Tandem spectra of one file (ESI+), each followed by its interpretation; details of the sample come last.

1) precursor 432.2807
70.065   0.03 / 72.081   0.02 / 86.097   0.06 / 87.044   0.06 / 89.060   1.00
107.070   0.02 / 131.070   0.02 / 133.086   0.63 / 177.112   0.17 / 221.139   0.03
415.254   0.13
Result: [M+NH4]+ of C18H38O10, probably Nonaethylene glycol, OCCOCCOCCOCCOCCOCCOCCOCCOCCO. Class: Organooxygen compounds. (p = 0.87). Retention 1.9 min.
Candidates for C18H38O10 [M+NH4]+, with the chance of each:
- Nonaethylene glycol, OCCOCCOCCOCCOCCOCCOCCOCCOCCO: 87%
- something else: 13%
Assigned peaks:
- 87.044: C4H7O2+
- 89.060: C4H9O2+ (piece *CCOCCO)
- 133.086: C6H13O3+ (piece *CCOCCOCCO)
- 177.112: C8H17O4+ (piece *CCOCCOCCOCCO)
- 415.254: C18H39O10+

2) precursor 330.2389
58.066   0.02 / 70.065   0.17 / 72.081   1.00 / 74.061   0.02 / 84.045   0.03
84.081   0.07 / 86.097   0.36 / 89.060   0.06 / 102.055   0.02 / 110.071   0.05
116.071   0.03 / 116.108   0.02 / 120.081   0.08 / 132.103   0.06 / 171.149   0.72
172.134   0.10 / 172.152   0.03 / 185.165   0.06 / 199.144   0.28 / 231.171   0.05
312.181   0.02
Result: Ion C16H32N3O4+, likely [M+H]+ of C16H31N3O4; structure open. (p = 0.97). Retention 1.9 min.
Candidates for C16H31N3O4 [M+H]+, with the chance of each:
- Val-Val-Leu, CC(C)CC(NC(=O)C(NC(=O)C(N)C(C)C)C(C)C)C(=O)O: 29%
- Val-Val-Ile, CCC(C)C(NC(=O)C(NC(=O)C(N)C(C)C)C(C)C)C(=O)O: 18%
- something else: 53%
Assigned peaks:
- 70.065: C4H8N+
- 72.081: C4H10N+
- 84.081: C5H10N+
- 86.097: C5H12N+
- 110.071: C5H8N3+
- 120.081: C8H10N+
- 132.103: C6H14NO2+
- 171.149: C9H19N2O+
- 172.134: C9H18NO2+
- 185.165: C10H21N2O+
- 199.144: C10H19N2O2+
- 231.171: C11H23N2O3+

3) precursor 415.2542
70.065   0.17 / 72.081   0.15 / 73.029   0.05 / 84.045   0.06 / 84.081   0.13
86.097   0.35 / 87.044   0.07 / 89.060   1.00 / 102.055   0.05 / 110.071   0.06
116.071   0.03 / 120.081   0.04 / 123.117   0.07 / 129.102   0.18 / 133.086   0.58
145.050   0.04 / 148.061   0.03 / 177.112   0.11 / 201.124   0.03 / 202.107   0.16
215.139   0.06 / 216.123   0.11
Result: Fragments with one fitting formula: 123.117 C9H15+, 89.060 C4H9O2+, 87.044 C4H7O2+, 86.097 C5H12N+, 84.081 C5H10N+, 84.045 C4H6NO+, 72.081 C4H10N+, 70.065 C4H8N+. Possible markers: 89.060 (polyethylene glycol unit), 86.097 (leucine or isoleucine immonium), 70.065 (proline immonium). Formula candidates: C19H35N4O6+ 0.16. Retention 1.9 min.

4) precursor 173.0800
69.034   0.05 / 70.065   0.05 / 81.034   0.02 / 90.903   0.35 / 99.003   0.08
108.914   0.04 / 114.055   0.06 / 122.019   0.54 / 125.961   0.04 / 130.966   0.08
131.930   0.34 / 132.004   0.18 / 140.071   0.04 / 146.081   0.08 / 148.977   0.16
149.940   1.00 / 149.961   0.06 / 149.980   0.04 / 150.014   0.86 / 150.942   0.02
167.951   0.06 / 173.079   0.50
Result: Fragments with one fitting formula: 114.055 C5H8NO2+. Retention 1.9 min.

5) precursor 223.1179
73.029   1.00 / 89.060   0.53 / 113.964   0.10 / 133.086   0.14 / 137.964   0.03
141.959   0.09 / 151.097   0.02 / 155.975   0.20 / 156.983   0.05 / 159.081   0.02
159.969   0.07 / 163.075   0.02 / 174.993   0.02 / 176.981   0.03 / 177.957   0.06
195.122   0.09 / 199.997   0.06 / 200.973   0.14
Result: [M+H]+ of C9H18O6; best candidate, uncertain: 2-[2-[2-(2-hydroxyethoxy)ethoxy]ethoxy]ethyl formate, O=COCCOCCOCCOCCO. (p = 0.50). Retention 1.9 min.
Candidates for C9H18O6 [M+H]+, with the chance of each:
- 2-[2-[2-(2-hydroxyethoxy)ethoxy]ethoxy]ethyl formate, O=COCCOCCOCCOCCO: 50%
- something else: 50%
Assigned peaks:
- 73.029: C3H5O2+
- 89.060: C4H9O2+
- 133.086: C6H13O3+
- 195.122: C8H19O5+

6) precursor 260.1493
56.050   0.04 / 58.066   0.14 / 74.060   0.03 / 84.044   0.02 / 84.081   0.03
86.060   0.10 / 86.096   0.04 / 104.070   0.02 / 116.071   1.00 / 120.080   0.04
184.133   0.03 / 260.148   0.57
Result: Ion C12H22NO5+, likely [M+H]+ of C12H21NO5; structure open. Class: Carboxylic acids and derivatives. (p = 0.73). Retention 1.9 min.
Assigned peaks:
- 58.066: C3H8N+
- 86.060: C4H8NO+
- 116.071: C5H10NO2+
- 260.148: C12H22NO5+ (precursor)

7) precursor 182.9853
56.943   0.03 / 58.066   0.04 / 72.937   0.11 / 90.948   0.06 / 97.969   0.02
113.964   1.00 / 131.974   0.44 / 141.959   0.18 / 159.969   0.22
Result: Likely inorganic or metal-containing ion. (p = 0.80). Retention 1.9 min.

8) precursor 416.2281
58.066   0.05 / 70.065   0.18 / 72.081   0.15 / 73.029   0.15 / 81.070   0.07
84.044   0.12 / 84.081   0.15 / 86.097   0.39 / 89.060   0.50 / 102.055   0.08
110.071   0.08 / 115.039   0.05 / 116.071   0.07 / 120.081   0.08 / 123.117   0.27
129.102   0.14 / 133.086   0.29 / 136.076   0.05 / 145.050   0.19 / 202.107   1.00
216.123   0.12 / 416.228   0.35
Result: Ion C20H34NO8+, likely [M+H]+ of C20H33NO8; structure open. A better scan would help confirm this. (p = 0.86). Retention 1.9 min.
Assigned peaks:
- 58.066: C3H8N+
- 70.065: C4H8N+
- 72.081: C4H10N+
- 73.029: C3H5O2+
- 81.070: C6H9+
- 84.044: C4H6NO+
- 84.081: C5H10N+
- 86.097: C5H12N+
- 89.060: C4H9O2+
- 102.055: C4H8NO2+
- 115.039: C5H7O3+
- 116.071: C5H10NO2+
- 120.081: C8H10N+
- 123.117: C9H15+
- 133.086: C6H13O3+
- 136.076: C8H10NO+
- 145.050: C6H9O4+
- 202.107: C9H16NO4+
- 216.123: C10H18NO4+
- 416.228: C20H34NO8+ (precursor)

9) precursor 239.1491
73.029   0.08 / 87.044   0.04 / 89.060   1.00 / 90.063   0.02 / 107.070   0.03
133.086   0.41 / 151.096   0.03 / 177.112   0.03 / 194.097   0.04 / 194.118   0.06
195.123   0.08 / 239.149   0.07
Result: [M+H]+ of C10H22O6, probably pentaethylene glycol, OCCOCCOCCOCCOCCO. Class: Organooxygen compounds. (p = 0.87). Retention 1.9 min.
Candidates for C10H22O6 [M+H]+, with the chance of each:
- pentaethylene glycol, OCCOCCOCCOCCOCCO: 87%
- something else: 13%
Assigned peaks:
- 73.029: C3H5O2+
- 89.060: C4H9O2+ (piece *CCOCCO)
- 133.086: C6H13O3+ (piece *CCOCCOCCO)
- 195.123: C8H19O5+
- 239.149: C10H23O6+ (precursor)

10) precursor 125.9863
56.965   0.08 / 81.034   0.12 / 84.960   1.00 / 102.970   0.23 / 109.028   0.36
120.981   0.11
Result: Likely calcium adduct ion: CaC3H4NO2+. (p = 0.65). Retention 2.0 min.

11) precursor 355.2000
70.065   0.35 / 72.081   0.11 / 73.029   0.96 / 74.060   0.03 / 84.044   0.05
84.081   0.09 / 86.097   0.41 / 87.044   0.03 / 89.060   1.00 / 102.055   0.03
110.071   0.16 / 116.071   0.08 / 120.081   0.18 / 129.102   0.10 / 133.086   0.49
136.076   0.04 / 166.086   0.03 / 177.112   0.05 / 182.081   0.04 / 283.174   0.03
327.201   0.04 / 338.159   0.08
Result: Fragments with one fitting formula: 133.086 C6H13O3+, 120.081 C8H10N+, 116.071 C5H10NO2+, 89.060 C4H9O2+, 86.097 C5H12N+, 84.081 C5H10N+, 73.029 C3H5O2+, 72.081 C4H10N+, 70.065 C4H8N+. Possible markers: 133.086 (polyethylene glycol unit), 120.081 (phenylalanine immonium), 89.060 (polyethylene glycol unit). Retention 2.0 min.

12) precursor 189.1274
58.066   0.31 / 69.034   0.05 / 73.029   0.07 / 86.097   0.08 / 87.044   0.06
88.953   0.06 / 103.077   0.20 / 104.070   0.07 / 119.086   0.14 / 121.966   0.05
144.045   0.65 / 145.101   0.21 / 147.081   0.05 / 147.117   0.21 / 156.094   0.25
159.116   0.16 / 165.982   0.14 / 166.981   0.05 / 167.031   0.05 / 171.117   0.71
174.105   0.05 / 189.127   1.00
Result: Neutral losses: H2O to 171.117, CH2O to 159.116, C2H2O to 147.117. Fragments with one fitting formula: 171.117 C13H15+, 159.116 C12H15+, 147.117 C11H15+, 145.101 C11H13+, 119.086 C9H11+, 69.034 C4H5O+. Retention 2.0 min.

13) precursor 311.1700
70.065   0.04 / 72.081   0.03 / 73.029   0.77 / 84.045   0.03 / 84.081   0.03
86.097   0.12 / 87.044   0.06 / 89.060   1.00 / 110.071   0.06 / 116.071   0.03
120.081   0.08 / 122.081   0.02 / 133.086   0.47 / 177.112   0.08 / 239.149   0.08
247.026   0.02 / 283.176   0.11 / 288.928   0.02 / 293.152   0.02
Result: Neutral losses: CO to 283.176. Fragments with one fitting formula: 120.081 C8H10N+, 89.060 C4H9O2+, 87.044 C4H7O2+, 86.097 C5H12N+, 73.029 C3H5O2+. Possible markers: 89.060 (polyethylene glycol unit). Formula candidates: C14H23N4O4+ 0.18. Retention 2.0 min.

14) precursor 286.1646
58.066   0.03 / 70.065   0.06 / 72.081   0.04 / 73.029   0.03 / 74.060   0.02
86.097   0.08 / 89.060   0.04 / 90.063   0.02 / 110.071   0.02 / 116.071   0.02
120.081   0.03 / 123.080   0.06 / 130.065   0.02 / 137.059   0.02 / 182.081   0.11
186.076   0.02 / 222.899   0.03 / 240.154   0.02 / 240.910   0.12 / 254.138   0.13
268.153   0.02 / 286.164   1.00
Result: Best ion formula, uncertain: C14H24NO5+. (p = 0.60). Retention 2.0 min.
Candidates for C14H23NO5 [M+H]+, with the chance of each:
- COCCCC(C(=O)O)N1C(=O)CC(C)(C(C)C)C1=O: 11%
- something else: 89%
Assigned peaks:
- 58.066: C3H8N+
- 70.065: C4H8N+
- 72.081: C4H10N+
- 73.029: C3H5O2+
- 74.060: C3H8NO+
- 86.097: C5H12N+
- 89.060: C4H9O2+
- 116.071: C5H10NO2+
- 120.081: C8H10N+
- 123.080: C8H11O+
- 130.065: C9H8N+
- 137.059: C8H9O2+
- 182.081: C9H12NO3+
- 186.076: C8H12NO4+
- 254.138: C13H20NO4+
- 268.153: C14H22NO4+
- 286.164: C14H24NO5+ (precursor)

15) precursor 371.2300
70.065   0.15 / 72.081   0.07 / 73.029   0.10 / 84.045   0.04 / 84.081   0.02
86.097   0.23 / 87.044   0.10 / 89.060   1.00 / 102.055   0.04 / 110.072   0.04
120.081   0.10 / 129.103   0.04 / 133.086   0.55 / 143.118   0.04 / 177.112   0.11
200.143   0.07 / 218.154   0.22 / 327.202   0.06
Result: Fragments with one fitting formula: 120.081 C8H10N+, 89.060 C4H9O2+, 87.044 C4H7O2+, 86.097 C5H12N+, 73.029 C3H5O2+, 72.081 C4H10N+, 70.065 C4H8N+. Possible markers: 89.060 (polyethylene glycol unit), 86.097 (leucine or isoleucine immonium), 70.065 (proline immonium). Retention 2.0 min.

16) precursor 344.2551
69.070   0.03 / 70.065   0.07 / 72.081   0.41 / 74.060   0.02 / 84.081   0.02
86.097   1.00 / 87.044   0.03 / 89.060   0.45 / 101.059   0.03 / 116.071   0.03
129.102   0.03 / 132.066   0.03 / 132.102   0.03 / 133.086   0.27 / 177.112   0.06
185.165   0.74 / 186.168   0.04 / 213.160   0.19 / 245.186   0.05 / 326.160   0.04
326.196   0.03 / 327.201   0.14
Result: Tentatively Val-Leu-Ile, CCC(C)C(NC(=O)C(CC(C)C)NC(=O)C(N)C(C)C)C(=O)O or a related isomer (C17H33N3O4, [M+H]+). (p = 0.51). Retention 2.0 min.
Candidates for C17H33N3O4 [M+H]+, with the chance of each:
- Val-Ile-Ile, CCC(C)C(NC(=O)C(NC(=O)C(N)C(C)C)C(C)CC)C(=O)O: 6%
- Val-Ile-Leu, CCC(C)C(NC(=O)C(N)C(C)C)C(=O)NC(CC(C)C)C(=O)O: 4%
- Val-Leu-Ile, CCC(C)C(NC(=O)C(CC(C)C)NC(=O)C(N)C(C)C)C(=O)O: 3%
- something else: 87%
Assigned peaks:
- 70.065: C4H8N+
- 72.081: C4H10N+
- 86.097: C5H12N+
- 185.165: C10H21N2O+
- 213.160: C11H21N2O2+
- 245.186: C12H25N2O3+

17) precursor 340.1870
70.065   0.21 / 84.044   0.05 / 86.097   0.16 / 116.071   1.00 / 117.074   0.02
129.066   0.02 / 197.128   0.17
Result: Tentatively CCC(C)C(NC(=O)C1CCC(=O)N1)C(=O)N1CCCC1C(=O)O or a related isomer (C16H25N3O5, [M+H]+). (p = 0.60). Retention 2.0 min.
Candidates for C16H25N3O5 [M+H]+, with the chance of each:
- CCC(C)C(NC(=O)C1CCC(=O)N1)C(=O)N1CCCC1C(=O)O: 60%
- CC(C)CC(NC(=O)C1CCC(=O)N1)C(=O)N1CCCC1C(=O)O: 11%
- something else: 29%
Assigned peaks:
- 70.065: C4H8N+
- 84.044: C4H6NO+
- 86.097: C5H12N+
- 116.071: C5H10NO2+
- 197.128: C10H17N2O2+

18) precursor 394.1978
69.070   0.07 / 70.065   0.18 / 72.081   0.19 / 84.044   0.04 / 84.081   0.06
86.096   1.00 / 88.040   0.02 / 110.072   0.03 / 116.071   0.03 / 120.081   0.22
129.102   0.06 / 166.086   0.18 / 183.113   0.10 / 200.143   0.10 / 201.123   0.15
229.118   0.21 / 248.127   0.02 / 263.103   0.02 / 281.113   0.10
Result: Ion C19H28N3O6+, likely [M+H]+ of C19H27N3O6; structure open. (p = 0.98). Retention 2.0 min.
Candidates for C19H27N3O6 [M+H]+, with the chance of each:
- Ile-Asp-Phe, CCC(C)C(N)C(=O)NC(CC(=O)O)C(=O)NC(Cc1ccccc1)C(=O)O: 30%
- Leu-Asp-Phe, CC(C)CC(N)C(=O)NC(CC(=O)O)C(=O)NC(Cc1ccccc1)C(=O)O: 12%
- something else: 58%
Assigned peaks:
- 69.070: C5H9+
- 70.065: C4H8N+
- 72.081: C4H10N+
- 84.081: C5H10N+
- 86.096: C5H12N+
- 120.081: C8H10N+
- 129.102: C6H13N2O+
- 166.086: C9H12NO2+
- 183.113: C9H15N2O2+
- 200.143: C14H18N+
- 201.123: C9H17N2O3+
- 229.118: C10H17N2O4+
- 281.113: C13H17N2O5+

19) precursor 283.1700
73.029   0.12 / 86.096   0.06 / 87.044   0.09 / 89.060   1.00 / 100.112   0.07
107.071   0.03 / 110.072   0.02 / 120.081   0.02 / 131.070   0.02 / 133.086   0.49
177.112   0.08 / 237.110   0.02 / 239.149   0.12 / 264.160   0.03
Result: Fragments with one fitting formula: 100.112 C6H14N+, 89.060 C4H9O2+, 87.044 C4H7O2+, 86.096 C5H12N+, 73.029 C3H5O2+. Possible markers: 89.060 (polyethylene glycol unit). Retention 2.0 min.

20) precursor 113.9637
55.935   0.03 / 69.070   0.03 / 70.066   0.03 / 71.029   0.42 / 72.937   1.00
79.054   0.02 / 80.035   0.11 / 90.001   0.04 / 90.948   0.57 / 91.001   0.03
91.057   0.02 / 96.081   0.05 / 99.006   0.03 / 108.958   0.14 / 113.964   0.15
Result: Likely iron adduct ion: FeC2H4NO+. (p = 0.97). Retention 2.1 min.

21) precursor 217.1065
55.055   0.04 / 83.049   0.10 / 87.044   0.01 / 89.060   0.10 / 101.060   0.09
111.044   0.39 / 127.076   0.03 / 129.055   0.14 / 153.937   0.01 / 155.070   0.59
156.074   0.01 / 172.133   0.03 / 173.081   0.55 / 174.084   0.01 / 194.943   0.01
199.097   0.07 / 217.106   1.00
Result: [M+H]+ of C10H16O5; best candidate, uncertain: Lactone G (AA-DEG), O=C1CCCCC(=O)OCCOCCO1. (p = 0.63). Retention 2.1 min.
Candidates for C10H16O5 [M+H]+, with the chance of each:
- Lactone G (AA-DEG), O=C1CCCCC(=O)OCCOCCO1: 63%
- something else: 37%
Assigned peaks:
- 55.055: C4H7+
- 83.049: C5H7O+
- 89.060: C4H9O2+
- 101.060: C5H9O2+
- 111.044: C6H7O2+
- 127.076: C7H11O2+
- 129.055: C6H9O3+
- 155.070: C8H11O3+
- 173.081: C8H13O4+
- 199.097: C10H15O4+
- 217.106: C10H17O5+ (precursor)

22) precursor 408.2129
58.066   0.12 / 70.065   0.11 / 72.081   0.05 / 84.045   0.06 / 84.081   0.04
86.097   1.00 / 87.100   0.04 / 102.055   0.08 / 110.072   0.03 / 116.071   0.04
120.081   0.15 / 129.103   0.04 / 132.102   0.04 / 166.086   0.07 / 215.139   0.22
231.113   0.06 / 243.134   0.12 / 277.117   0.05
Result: Tentatively Ile-Glu-Phe, CCC(C)C(N)C(=O)NC(CCC(=O)O)C(=O)NC(Cc1ccccc1)C(=O)O or a related isomer (C20H29N3O6, [M+H]+). (p = 0.52). Retention 2.1 min.
Candidates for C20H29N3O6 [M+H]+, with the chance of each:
- Ile-Glu-Phe, CCC(C)C(N)C(=O)NC(CCC(=O)O)C(=O)NC(Cc1ccccc1)C(=O)O: 34%
- Leu-Glu-Phe, CC(C)CC(N)C(=O)NC(CCC(=O)O)C(=O)NC(Cc1ccccc1)C(=O)O: 9%
- Glu-Ile-Phe, CCC(C)C(NC(=O)C(N)CCC(=O)O)C(=O)NC(Cc1ccccc1)C(=O)O: 4%
- something else: 53%
Assigned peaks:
- 58.066: C3H8N+
- 70.065: C4H8N+
- 72.081: C4H10N+
- 84.045: C4H6NO+
- 86.097: C5H12N+
- 102.055: C4H8NO2+
- 120.081: C8H10N+
- 129.103: C6H13N2O+
- 132.102: C6H14NO2+
- 166.086: C9H12NO2+
- 215.139: C10H19N2O3+
- 231.113: C13H15N2O2+
- 243.134: C11H19N2O4+
- 277.117: C14H17N2O4+

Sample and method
Source given for the study: environmental samples
Acquired on: Q Exactive
Preparation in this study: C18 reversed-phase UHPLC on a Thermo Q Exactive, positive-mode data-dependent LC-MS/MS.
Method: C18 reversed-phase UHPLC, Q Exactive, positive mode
Dataset: EMP 500 Metabolomics
Keywords: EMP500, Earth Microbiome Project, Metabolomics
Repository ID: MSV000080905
